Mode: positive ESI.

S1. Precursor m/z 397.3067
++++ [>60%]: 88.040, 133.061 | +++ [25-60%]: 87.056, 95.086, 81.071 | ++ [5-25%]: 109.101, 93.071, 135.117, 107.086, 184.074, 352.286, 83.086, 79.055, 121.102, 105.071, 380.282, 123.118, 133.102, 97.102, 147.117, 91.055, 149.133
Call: C22H41N2O4+; most likely C22H40N2O4 as [M+H]+. No structure assigned. Elutes at 586 s.
Peak assignments: 79.055 C6H7+; 81.071 C6H9+; 83.086 C6H11+; 87.056 C3H7N2O+; 88.040 C3H6NO2+; 91.055 C7H7+; 93.071 C7H9+; 95.086 C7H11+; 97.102 C7H13+; 105.071 C8H9+; 107.086 C8H11+; 109.101 C8H13+; 121.102 C9H13+; 123.118 C9H15+; 133.061 C4H9N2O3+; 133.102 C10H13+; 135.117 C10H15+; 147.117 C11H15+; 149.133 C11H17+; 184.074 C9H12O4+•; 352.286 C21H38NO3+; 380.282 C22H38NO4+

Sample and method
Organism: Mus musculus
MS platform: Q Exactive
Study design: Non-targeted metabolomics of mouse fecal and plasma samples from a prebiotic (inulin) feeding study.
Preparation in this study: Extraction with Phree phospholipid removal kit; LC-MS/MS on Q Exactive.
Extract: Phree phospholipid removal kit
Treatment: inulin prebiotic
Title: Plasma and Fecal Samples
Repository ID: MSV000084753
